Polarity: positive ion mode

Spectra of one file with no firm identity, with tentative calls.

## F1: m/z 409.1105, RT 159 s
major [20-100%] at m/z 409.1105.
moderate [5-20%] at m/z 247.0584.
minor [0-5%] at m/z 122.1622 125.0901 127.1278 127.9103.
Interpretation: Tentative composition C17H22NaO10+.

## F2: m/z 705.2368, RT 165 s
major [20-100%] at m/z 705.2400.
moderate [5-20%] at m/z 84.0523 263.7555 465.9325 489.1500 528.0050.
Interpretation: The ion is C32H42NaO16+. Another ion of the same compound would help confirm this.

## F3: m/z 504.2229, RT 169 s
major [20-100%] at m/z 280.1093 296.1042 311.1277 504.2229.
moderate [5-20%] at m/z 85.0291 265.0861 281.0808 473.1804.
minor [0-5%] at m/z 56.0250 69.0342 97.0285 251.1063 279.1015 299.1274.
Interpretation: Candidate ion formulas, none certain: C26H34NO9+ 0.88. Assuming C26H34NO9+: assigned ions: 473.1804 C25H29O9+, 311.1277 C19H19O4+, 281.0808 C17H13O4+, 279.1015 C18H15O3+, 265.0861 C17H13O3+, 85.0291 C4H5O2+. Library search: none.

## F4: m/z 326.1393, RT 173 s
major [20-100%] at m/z 283.0968 [C17H15O4+] 326.1390 [C19H20NO4+ precursor].
moderate [5-20%] at m/z 240.0786 [C15H12O3+•] 268.0729 [C16H12O4+•] 311.1152.
minor [0-5%] at m/z 73.0380 85.0292 127.0387 145.0499 251.0722 263.0705 267.1258 295.1220 298.1435.
Interpretation: Tentative composition C19H20NO4+. A better scan would help confirm this.

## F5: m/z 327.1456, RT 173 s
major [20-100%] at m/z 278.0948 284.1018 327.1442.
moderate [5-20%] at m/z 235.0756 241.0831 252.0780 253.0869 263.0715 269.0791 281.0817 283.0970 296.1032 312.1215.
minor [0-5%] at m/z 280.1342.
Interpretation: Likely metal adduct ion.

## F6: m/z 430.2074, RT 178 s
major [20-100%] at m/z 137.0599 [C8H9O2+].
moderate [5-20%] at m/z 233.1177 [C14H17O3+] 251.1275 [C14H19O4+].
minor [0-5%] at m/z 57.0344 91.0548 119.0494 161.0600 189.0908 197.0963 215.1067 [C14H15O2+].
Interpretation: Ion C20H32NO9+, likely [M+NH4]+ of C20H28O9; structure open.

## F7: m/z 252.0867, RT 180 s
major [20-100%] at m/z 120.0811 [C8H10N+ phenylalanine immonium] 188.0707 [C11H10NO2+] 206.0813 [C11H12NO3+].
moderate [5-20%] at m/z 118.0655 [C8H8N+] 146.0601 [C9H8NO+].
minor [0-5%] at m/z 87.0083 103.0546 166.0862 192.0659 234.0761.
Interpretation: [M+H]+ of C12H13NO5, probably n-carboxyacetyl-d-phenylalanine, O=C(O)CC(=O)NC(Cc1ccccc1)C(=O)O. Likely class: Carboxylic acids and derivatives.
Candidates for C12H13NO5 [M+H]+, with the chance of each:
0.75 n-carboxyacetyl-d-phenylalanine, O=C(O)CC(=O)NC(Cc1ccccc1)C(=O)O
0.25 not listed

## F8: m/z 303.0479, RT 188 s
major [20-100%] at m/z 147.0435 [C9H7O2+] 157.0107 [C4H6NaO5+] 169.0258 [C9H6NaO2+] 303.0480 [C13H12NaO7+ precursor].
moderate [5-20%] at m/z 119.0492 [C8H7O+].
minor [0-5%] at m/z 50.9799 120.9827.
Interpretation: [M+Na]+ of C13H12O7; best candidate, uncertain: 2-(p-coumaroyl)malic acid, O=C(O)CC(OC(=O)C=Cc1ccc(O)cc1)C(=O)O. Likely class: Cinnamic acids and derivatives.
Candidates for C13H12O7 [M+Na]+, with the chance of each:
0.65 2-(p-coumaroyl)malic acid, O=C(O)CC(OC(=O)C=Cc1ccc(O)cc1)C(=O)O
0.05 O=C(O)CC(O)C(=O)OC(=O)C=Cc1ccc(O)cc1
0.30 not listed

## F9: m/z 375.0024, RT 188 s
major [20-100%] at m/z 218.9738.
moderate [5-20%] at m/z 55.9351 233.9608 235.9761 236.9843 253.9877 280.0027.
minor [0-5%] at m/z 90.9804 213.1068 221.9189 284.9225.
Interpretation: Likely inorganic or metal-containing ion.

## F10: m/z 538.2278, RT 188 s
major [20-100%] at m/z 137.0596 [C8H9O2+] 175.0751 [C11H11O2+] 311.1272 341.1385 [C20H21O5+].
moderate [5-20%] at m/z 133.0645 [C9H9O+] 149.0597 [C9H9O2+] 161.0594 [C10H9O2+] 187.0753 [C12H11O2+] 193.0856 [C11H13O3+] 219.0793 251.1061 279.1018 [C18H15O3+] 323.1275.
minor [0-5%] at m/z 359.1495 [C20H23O6+].
Interpretation: Likely Dehydrodiconiferyl alcohol 4-O-beta-D-glucopyranoside, COc1cc(C2Oc3c(OC)cc(C=CCO)cc3C2CO)ccc1OC1OC(CO)C(O)C(O)C1O or a close isomer (C26H32O11, [M+NH4]+). Likely class: 2-arylbenzofuran flavonoids.
Candidates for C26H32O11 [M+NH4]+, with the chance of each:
0.86 Dehydrodiconiferyl alcohol 4-O-beta-D-glucopyranoside, COc1cc(C2Oc3c(OC)cc(C=CCO)cc3C2CO)ccc1OC1OC(CO)C(O)C(O)C1O
0.14 not listed

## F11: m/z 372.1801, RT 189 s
major [20-100%] at m/z 277.0860 [C18H13O3+] 309.1121 [C19H17O4+] 340.1546 [C20H22NO4+] 372.1804 [C21H26NO5+ precursor].
moderate [5-20%] at m/z 57.9056 182.7934.
Interpretation: Ion C21H26NO5+, likely [M+H]+ of C21H25NO5; structure open.
Candidates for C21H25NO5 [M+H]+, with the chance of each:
0.11 COc1cc2c3c(c1O)-c1c(cc(O)c(OC)c1OC)CCC3N(C)CC2
0.03 COc1cc2c(c(OC)c1O)-c1c(O)c(OC)cc3c1C(CC2)N(C)CC3
0.86 not listed

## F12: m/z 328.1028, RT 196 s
major [20-100%] at m/z 145.0284 [C9H5O2+] 177.0547 [C10H9O3+] 265.0859.
moderate [5-20%] at m/z 297.1122.
minor [0-5%] at m/z 58.0660 78.9318 102.0131 117.0338 [C8H5O+] 149.0592 233.0598 237.0906 313.1316.
Interpretation: Tentatively feruloyl malate, COc1cc(C=CC(=O)OC(CC(=O)O)C(=O)O)ccc1O or a related isomer (C14H14O8, [M+NH4]+). Likely class: Cinnamic acids and derivatives.
Candidates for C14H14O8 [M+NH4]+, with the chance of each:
0.22 feruloyl malate, COc1cc(C=CC(=O)OC(CC(=O)O)C(=O)O)ccc1O
0.03 COc1cc(C=CC(=O)OC(=O)C(O)CC(=O)O)ccc1O
0.75 not listed

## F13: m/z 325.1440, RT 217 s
major [20-100%] at m/z 279.1028 [C18H15O3+] 294.1263 [C19H18O3+•] 295.0978 [C18H15O4+] 310.1211 [C19H18O4+•] 325.1447 [C20H21O4+ precursor].
moderate [5-20%] at m/z 236.0841 251.1077 [C17H15O2+].
minor [0-5%] at m/z 220.0892 223.1126 235.0763 237.0920 263.1077 267.1028 293.1181.
Interpretation: Ion C20H21O4+, likely [M+H]+ of C20H20O4; structure open.

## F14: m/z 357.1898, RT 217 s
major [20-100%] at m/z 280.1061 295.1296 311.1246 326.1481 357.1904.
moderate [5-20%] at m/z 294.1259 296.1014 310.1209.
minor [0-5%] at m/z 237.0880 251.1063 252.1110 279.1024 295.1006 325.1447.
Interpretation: Tentative composition C21H26NO4+. What was isolated is the M+1 isotope of that ion.

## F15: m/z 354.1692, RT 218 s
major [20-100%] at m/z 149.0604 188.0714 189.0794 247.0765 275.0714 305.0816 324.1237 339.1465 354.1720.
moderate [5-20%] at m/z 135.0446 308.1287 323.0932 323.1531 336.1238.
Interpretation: Likely calcium adduct ion: CaC15H28N3O4+.

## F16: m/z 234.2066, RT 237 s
major [20-100%] at m/z 186.1855 [C11H24NO+] 234.2067 [C12H28NO3+ precursor].
moderate [5-20%] at m/z 56.0505 [C3H6N+] 74.0608 [C3H8NO+] 88.0764 [C4H10NO+] 122.0815 [C4H12NO3+].
minor [0-5%] at m/z 57.0708 [C4H9+] 58.0661 [C3H8N+] 60.0451 71.0863 [C5H11+] 86.0606 104.0711 118.0868 [C5H12NO2+] 216.1961.
Interpretation: [M+H]+ of C12H27NO3; best candidate, uncertain: N,N-bis(2-hydroxyethyl)octan-1-amine oxide, CCCCCCCC[N+]([O-])(CCO)CCO. Likely class: Organonitrogen compounds.
Candidates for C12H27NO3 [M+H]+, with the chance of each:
0.53 N,N-bis(2-hydroxyethyl)octan-1-amine oxide, CCCCCCCC[N+]([O-])(CCO)CCO
0.03 CCCCC(CC)C[N+]([O-])(CCO)CCO (in silico)
0.44 not listed

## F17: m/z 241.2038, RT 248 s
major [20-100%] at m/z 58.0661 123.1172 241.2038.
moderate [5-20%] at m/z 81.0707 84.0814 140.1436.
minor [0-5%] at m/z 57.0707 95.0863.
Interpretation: Small ions: 140.1436 C9H18N+, 84.0814 C5H10N+. No confident formula. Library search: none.

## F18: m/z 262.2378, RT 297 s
major [20-100%] at m/z 214.2165 [C13H28NO+] 262.2376 [C14H32NO3+ precursor].
moderate [5-20%] at m/z 56.0504 [C3H6N+] 74.0607 [C3H8NO+] 88.0764 [C4H10NO+] 122.0813 [C4H12NO3+].
minor [0-5%] at m/z 57.0707 [C4H9+] 58.0660 [C3H8N+] 60.0451 71.0861 [C5H11+] 86.0605 [C4H8NO+] 118.0863 [C5H12NO2+] 128.8282 244.2270 [C14H30NO2+].
Interpretation: Tentatively N,N-bis(2-hydroxyethyl)decan-1-amine oxide, CCCCCCCCCC[N+]([O-])(CCO)CCO or a related isomer (C14H31NO3, [M+H]+).
Candidates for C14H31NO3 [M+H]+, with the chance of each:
0.65 N,N-bis(2-hydroxyethyl)decan-1-amine oxide, CCCCCCCCCC[N+]([O-])(CCO)CCO
0.35 not listed

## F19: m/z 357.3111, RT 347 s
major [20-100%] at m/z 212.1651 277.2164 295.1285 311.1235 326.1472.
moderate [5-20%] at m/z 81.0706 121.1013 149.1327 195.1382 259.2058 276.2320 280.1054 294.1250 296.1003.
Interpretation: Small ions: 149.1327 C11H17+, 121.1013 C9H13+. No confident formula. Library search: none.

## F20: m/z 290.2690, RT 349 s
major [20-100%] at m/z 242.2479 [C15H32NO+] 290.2690 [C16H36NO3+ precursor].
moderate [5-20%] at m/z 88.0763 [C4H10NO+].
minor [0-5%] at m/z 56.0504 [C3H6N+] 57.0708 [C4H9+] 58.0660 [C3H8N+] 71.0862 [C5H11+] 74.0607 [C3H8NO+] 85.1016 86.0606 118.0863 [C5H12NO2+] 122.0814 [C4H12NO3+] 242.2731 272.2589 [C16H34NO2+].
Interpretation: Ion C16H36NO3+, likely [M+H]+ of C16H35NO3; structure open. Likely class: Organonitrogen compounds.
Candidates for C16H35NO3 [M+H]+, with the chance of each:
0.49 N,N-bis(2-hydroxyethyl)dodecan-1-amine oxide, CCCCCCCCCCCC[N+]([O-])(CCO)CCO
0.51 not listed

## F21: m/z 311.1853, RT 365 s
major [20-100%] at m/z 209.1172 [C12H17O3+] 237.1122 [C13H17O4+] 255.1226 [C13H19O5+].
moderate [5-20%] at m/z 57.0707 [C4H9+] 111.0446 [C6H7O2+] 153.0547 [C8H9O3+] 181.1225 [C11H17O2+] 191.1070 [C12H15O2+] 293.1750 [C17H25O4+] 311.1855 [C17H27O5+ precursor].
minor [0-5%] at m/z 125.0602 163.1111 181.0497 [C9H9O4+] 237.0878.
Interpretation: Ion C17H27O5+, likely [M+H]+ of C17H26O5; structure open.

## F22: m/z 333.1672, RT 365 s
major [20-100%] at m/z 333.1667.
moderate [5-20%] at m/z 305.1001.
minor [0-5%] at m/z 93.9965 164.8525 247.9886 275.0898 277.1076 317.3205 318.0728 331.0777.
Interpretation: Tentative composition C17H26NaO5+. Another ion of the same compound would help confirm this.

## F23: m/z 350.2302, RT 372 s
major [20-100%] at m/z 81.0192 [CH5O4+] 94.0268 [C3H5NNaO+] 194.1151 [C9H17NNaO2+] 262.1414 [C13H21NNaO3+] 350.2303 [C18H33NNaO4+ precursor].
moderate [5-20%] at m/z 67.0769 72.9587 160.9106 165.1125 [C7H17O4+] 180.0993 [C8H15NNaO2+] 191.1036 196.8531 220.1307 [C11H19NNaO2+] 332.2211 [C18H31NNaO3+].
Interpretation: Ion C18H33NNaO4+, likely [M+Na]+ of C18H33NO4; structure open.
Candidates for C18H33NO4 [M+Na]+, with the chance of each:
0.07 CCCCCC=CCC(=CCCCCCCCC(=O)O)N(O)O
0.05 9-hydroxy-10-nitrooctadec-12-enal, CCCCCC=CCC(C(O)CCCCCCCC=O)[N+](=O)[O-]
0.88 not listed

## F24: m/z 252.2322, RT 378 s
major [20-100%] at m/z 55.0550 [C4H7+] 67.0549 [C5H7+] 69.0706 [C5H9+] 81.0706 [C6H9+] 83.0863 [C6H11+] 93.0704 [C7H9+] 95.0861 [C7H11+] 109.1014 [C8H13+] 123.1169 [C9H15+] 133.1016 [C10H13+] 137.1319 [C10H17+] 217.1951 [C16H25+] 235.2053 [C16H27O+] 252.2316 [C16H30NO+ precursor].
Interpretation: A weak lead: FA 16:2 amide, C16H29NO, [M+H]+.

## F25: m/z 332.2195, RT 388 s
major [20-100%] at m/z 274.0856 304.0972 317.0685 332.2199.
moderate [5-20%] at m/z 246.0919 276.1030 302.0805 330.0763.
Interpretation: The ion is C18H31NNaO3+. Another ion of the same compound would help confirm this.

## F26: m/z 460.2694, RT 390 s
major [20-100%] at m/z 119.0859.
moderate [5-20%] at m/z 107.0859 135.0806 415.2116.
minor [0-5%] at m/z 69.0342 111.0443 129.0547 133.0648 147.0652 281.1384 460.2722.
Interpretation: Mass differences fit C2H7N to 415.2116. Candidate ion formulas, none certain: C26H38NO6+ 0.89. Assuming C26H38NO6+: peaks explained: 415.2116 C24H31O6+, 135.0806 C9H11O+, 119.0859 C9H11+, 107.0859 C8H11+. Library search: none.

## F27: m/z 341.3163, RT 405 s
major [20-100%] at m/z 67.0550 [C5H7+] 81.0707 [C6H9+] 95.0860 [C7H11+] 243.2112 261.2217 278.2481 [C18H32NO+].
moderate [5-20%] at m/z 93.0707 [C7H9+] 109.1020 [C8H13+] 121.1017 [C9H13+] 123.1168 [C9H15+] 149.1326 [C11H17+] 163.1478 [C12H19+] 173.1322 [C13H17+] 285.0101.
Interpretation: Tentative composition C20H41N2O2+. This spectrum alone may not be enough to confirm it.
Candidates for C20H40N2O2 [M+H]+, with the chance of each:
0.10 CCCCCCCCCCCCCCCC(=O)NCCCC(N)=O (in silico)
0.90 not listed

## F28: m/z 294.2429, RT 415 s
major [20-100%] at m/z 71.0863 [C5H11+] 81.0705 [C6H9+] 93.0704 [C7H9+] 95.0861 [C7H11+] 99.0809 [C6H11O+] 121.1016 [C9H13+] 151.1120 [C10H15O+] 161.1326 [C12H17+] 179.1432 [C12H19O+] 196.1698 [C12H22NO+] 241.1955 [C18H25+] 259.2058 [C18H27O+] 277.2163 [C18H29O2+] 294.2432 [C18H32NO2+ precursor].
Interpretation: A weak lead: FA 18:3;O amide, C18H31NO2, [M+H]+.

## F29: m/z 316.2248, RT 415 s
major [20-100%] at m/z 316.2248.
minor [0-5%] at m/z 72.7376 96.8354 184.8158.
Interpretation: The ion is C18H31NNaO2+. Another ion of the same compound would help confirm this.
